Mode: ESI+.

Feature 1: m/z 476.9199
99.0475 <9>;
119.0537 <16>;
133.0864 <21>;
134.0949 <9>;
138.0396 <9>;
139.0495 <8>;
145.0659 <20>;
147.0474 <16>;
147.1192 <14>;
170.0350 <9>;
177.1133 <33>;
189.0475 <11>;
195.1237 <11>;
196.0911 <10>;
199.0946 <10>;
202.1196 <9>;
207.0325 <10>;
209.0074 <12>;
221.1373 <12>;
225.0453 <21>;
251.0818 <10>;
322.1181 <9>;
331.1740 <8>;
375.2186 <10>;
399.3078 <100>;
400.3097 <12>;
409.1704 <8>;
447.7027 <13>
Fragments with one fitting formula: 139.0495 C6H7N2O2+. Observed at 381 s.

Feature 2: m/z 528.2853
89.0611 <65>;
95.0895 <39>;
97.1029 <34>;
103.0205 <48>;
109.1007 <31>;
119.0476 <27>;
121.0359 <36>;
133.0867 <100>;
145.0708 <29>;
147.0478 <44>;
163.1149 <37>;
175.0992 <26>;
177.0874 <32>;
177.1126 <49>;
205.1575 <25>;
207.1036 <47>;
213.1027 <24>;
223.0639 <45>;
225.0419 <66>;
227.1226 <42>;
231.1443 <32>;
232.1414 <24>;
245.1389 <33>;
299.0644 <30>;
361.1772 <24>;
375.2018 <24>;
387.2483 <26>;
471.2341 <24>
Fragments with one fitting formula: 109.1007 C8H13+. Observed at 388 s.

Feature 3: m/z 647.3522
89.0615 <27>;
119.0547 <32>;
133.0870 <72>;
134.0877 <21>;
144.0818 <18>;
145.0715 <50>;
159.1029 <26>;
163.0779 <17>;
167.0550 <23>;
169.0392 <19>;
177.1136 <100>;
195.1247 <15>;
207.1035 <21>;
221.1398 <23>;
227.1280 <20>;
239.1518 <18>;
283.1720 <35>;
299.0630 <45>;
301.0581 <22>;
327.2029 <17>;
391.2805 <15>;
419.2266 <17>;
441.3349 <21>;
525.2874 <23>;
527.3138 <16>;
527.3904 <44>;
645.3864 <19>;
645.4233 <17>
Fragments with one fitting formula: 144.0818 C10H10N+. Observed at 409 s.

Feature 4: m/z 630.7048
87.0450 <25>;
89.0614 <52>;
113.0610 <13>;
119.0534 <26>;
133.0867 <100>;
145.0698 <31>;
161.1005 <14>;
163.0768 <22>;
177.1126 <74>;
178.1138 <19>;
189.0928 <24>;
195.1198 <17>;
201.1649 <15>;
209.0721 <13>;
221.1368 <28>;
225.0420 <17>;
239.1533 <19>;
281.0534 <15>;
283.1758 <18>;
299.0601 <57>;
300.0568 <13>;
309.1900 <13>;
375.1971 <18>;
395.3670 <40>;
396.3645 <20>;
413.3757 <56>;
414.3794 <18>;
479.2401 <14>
Fragments with one fitting formula: 87.0450 C4H7O2+. Observed at 409 s.

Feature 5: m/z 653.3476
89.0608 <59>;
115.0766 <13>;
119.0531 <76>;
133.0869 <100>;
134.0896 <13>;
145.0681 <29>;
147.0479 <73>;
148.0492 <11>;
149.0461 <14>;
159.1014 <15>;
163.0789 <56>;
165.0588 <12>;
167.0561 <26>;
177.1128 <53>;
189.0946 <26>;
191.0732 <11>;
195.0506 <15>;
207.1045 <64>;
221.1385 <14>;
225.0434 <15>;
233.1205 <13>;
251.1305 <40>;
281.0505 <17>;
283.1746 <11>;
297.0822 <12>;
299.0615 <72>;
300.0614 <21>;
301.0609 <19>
Fragments with one fitting formula: 89.0608 C4H9O2+. Commonly read as 89.0608 (polyethylene glycol unit), though other structures fit. Observed at 420 s.

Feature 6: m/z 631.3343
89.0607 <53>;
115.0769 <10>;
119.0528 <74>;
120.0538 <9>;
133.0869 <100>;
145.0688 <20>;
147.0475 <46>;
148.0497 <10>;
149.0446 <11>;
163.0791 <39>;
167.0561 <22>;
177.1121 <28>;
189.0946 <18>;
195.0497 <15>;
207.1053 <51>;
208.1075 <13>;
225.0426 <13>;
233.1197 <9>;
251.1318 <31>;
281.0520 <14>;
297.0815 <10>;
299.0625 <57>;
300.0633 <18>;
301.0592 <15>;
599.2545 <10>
Fragments with one fitting formula: 89.0607 C4H9O2+. Commonly read as 89.0607 (polyethylene glycol unit), though other structures fit. Observed at 422 s.

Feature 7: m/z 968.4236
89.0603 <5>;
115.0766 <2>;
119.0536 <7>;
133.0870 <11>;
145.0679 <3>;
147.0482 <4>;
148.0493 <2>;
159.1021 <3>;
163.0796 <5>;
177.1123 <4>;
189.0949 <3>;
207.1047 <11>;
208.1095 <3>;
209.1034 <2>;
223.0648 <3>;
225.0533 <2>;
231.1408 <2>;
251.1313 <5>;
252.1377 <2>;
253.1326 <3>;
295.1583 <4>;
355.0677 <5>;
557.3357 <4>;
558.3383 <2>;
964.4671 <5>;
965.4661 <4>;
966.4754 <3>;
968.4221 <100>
Fragments with one fitting formula: 89.0603 C4H9O2+. Commonly read as 89.0603 (polyethylene glycol unit), though other structures fit. Observed at 436 s.

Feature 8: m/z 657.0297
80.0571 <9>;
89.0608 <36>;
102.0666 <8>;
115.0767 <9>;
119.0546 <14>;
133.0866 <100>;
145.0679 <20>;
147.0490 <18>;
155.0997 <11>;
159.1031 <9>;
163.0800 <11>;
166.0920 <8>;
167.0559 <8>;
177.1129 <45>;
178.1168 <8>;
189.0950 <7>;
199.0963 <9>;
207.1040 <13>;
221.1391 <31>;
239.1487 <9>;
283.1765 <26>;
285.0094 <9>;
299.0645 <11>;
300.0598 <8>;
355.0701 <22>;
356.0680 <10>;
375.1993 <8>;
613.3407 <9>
Fragments with one fitting formula: 89.0608 C4H9O2+. Commonly read as 89.0608 (polyethylene glycol unit), though other structures fit. Observed at 441 s.

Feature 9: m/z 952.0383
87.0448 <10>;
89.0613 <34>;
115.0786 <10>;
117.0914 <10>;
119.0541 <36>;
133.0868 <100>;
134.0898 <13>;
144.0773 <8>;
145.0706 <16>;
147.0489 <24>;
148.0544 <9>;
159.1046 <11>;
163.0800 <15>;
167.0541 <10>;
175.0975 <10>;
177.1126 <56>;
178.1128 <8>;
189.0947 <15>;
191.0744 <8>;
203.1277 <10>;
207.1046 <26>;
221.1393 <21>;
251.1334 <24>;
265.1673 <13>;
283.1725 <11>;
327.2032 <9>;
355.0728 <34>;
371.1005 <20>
Fragments with one fitting formula: 117.0914 C6H13O2+, 87.0448 C4H7O2+. Observed at 443 s.

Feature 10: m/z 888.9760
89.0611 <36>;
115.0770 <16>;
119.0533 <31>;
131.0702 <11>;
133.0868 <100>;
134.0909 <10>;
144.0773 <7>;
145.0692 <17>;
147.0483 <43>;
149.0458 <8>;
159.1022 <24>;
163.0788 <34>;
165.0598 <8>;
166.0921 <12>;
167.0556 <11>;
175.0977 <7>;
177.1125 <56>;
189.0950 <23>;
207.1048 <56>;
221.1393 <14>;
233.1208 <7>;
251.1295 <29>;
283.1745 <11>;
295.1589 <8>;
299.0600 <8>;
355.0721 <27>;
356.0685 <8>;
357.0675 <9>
Unassigned. Observed at 446 s.

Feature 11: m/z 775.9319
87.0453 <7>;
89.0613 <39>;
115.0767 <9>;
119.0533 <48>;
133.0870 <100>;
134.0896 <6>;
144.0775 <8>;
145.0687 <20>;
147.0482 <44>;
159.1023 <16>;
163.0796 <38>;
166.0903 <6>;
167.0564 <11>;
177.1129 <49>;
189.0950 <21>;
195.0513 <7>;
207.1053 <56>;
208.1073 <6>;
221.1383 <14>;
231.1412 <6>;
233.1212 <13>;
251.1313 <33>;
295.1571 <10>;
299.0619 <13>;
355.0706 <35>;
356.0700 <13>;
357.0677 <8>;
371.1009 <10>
Unassigned. Observed at 450 s.

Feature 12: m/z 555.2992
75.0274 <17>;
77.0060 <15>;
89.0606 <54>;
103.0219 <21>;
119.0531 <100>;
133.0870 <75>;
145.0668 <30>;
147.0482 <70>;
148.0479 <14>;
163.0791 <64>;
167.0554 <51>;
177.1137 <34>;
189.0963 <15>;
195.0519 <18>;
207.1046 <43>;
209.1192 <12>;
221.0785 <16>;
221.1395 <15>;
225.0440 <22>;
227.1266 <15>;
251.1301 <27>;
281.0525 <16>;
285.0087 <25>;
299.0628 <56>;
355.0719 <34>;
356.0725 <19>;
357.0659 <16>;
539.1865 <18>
Fragments with one fitting formula: 89.0606 C4H9O2+. Commonly read as 89.0606 (polyethylene glycol unit), though other structures fit. Observed at 463 s.

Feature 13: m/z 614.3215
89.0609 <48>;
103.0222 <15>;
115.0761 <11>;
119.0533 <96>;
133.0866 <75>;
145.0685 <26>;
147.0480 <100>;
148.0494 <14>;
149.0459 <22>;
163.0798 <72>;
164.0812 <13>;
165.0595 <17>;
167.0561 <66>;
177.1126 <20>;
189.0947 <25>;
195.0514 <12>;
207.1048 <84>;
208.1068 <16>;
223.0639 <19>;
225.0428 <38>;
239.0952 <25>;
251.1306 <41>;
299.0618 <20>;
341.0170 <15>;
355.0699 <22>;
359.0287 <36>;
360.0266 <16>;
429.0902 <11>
Fragments with one fitting formula: 115.0761 C6H11O2+. Observed at 493 s.

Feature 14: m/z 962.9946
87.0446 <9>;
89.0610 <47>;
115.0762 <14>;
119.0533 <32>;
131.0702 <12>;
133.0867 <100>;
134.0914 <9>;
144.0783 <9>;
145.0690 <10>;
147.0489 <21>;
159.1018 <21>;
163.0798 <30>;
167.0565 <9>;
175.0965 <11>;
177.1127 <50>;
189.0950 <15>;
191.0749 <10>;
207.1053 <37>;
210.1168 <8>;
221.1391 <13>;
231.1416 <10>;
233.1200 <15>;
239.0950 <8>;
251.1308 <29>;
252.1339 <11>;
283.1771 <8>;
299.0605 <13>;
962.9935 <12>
Fragments with one fitting formula: 115.0762 C6H11O2+, 87.0446 C4H7O2+. Observed at 507 s.

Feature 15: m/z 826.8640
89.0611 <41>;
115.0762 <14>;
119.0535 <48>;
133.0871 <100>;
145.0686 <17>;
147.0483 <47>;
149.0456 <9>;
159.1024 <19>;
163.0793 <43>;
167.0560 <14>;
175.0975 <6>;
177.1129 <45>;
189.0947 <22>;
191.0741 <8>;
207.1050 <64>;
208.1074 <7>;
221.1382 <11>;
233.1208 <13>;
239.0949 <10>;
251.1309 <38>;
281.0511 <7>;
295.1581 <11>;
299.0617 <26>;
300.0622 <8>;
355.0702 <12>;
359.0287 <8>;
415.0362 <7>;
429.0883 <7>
Fragments with one fitting formula: 115.0762 C6H11O2+. Observed at 511 s.

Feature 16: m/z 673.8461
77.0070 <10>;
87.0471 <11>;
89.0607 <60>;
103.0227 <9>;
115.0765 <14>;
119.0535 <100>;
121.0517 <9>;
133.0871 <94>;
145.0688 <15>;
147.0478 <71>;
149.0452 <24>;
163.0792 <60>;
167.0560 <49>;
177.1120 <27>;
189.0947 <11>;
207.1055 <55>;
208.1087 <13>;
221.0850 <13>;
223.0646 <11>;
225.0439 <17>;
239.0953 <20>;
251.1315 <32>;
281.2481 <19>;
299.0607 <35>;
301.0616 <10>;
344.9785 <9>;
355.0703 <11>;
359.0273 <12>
Fragments with one fitting formula: 115.0765 C6H11O2+, 89.0607 C4H9O2+. Commonly read as 89.0607 (polyethylene glycol unit), though other structures fit. Observed at 521 s.

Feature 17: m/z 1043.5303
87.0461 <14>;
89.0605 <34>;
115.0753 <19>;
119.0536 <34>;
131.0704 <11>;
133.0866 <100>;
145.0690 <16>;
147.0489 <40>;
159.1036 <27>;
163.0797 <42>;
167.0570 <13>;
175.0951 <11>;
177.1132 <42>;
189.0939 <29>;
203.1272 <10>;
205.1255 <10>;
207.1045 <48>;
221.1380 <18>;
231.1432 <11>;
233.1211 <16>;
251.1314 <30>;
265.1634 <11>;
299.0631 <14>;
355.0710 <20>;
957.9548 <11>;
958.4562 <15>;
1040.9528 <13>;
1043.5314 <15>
Fragments with one fitting formula: 89.0605 C4H9O2+. Commonly read as 89.0605 (polyethylene glycol unit), though other structures fit. Observed at 532 s.

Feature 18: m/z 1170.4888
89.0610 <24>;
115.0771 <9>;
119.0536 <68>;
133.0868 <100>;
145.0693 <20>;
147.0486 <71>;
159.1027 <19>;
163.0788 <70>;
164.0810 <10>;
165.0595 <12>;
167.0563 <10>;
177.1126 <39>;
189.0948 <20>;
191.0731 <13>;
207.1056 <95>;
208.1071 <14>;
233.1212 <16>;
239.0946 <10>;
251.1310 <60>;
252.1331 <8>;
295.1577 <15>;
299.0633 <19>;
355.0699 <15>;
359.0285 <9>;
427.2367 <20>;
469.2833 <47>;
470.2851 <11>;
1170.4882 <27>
Unassigned. Observed at 551 s.

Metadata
Organism or sample type: Homo sapiens
Instrument: maXis
Preparation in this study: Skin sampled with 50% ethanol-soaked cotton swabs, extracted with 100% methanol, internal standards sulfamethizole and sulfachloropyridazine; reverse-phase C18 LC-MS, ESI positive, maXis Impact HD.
Extract: methanol 100%
Clinical group: transplant recipients, chronic illness
Method: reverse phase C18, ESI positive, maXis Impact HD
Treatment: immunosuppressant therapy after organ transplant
Side: Left
Time: lab visit
Material: hand skin swab
Title: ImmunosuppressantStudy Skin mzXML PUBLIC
